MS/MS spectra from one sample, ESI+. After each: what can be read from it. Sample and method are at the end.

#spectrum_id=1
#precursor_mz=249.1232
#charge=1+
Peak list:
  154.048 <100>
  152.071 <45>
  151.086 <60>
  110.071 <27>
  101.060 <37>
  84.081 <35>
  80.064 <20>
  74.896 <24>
Fragments with one fitting formula: 152.071 C8H10NO2+, 110.071 C5H8N3+, 101.060 C5H9O2+, 84.081 C5H10N+. Commonly read as 110.071 (histidine immonium), 84.081 (lysine or pipecolate immonium), though other structures fit. RT 0.5 min.

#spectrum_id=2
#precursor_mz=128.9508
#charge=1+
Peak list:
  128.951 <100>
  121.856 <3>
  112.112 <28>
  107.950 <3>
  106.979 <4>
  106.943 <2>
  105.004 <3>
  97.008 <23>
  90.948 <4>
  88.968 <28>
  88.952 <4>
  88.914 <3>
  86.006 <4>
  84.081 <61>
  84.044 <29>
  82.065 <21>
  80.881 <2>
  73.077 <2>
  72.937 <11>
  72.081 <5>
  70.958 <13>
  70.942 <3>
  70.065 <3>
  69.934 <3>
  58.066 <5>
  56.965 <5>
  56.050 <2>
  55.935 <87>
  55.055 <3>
Reads as inorganic or metal-containing ion. (p = 0.80). RT 0.5 min.

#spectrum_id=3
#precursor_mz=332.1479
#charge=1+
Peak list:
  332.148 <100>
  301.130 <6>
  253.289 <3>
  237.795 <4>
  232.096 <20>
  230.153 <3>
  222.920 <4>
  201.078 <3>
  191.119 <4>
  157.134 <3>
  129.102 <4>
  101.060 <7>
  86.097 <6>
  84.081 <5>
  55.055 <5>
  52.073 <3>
Best ion formula, uncertain: C18H22NO5+. This scan alone may not settle the call. (p = 0.79). RT 0.6 min.
Possible structures for C18H21NO5 [M+H]+ (probability): Undulatine, COc1c2c(cc3c1OCO3)C13CCN(C2)C1CC(OC)C1OC13 (0.24) | something else (0.76)

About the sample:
Species: Rattus
Instrument: Q Exactive
Preparation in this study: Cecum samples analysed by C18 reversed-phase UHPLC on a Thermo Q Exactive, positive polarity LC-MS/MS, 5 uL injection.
Material: cecum
Method: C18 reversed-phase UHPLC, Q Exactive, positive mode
Data set: SEED - Rat Cecum
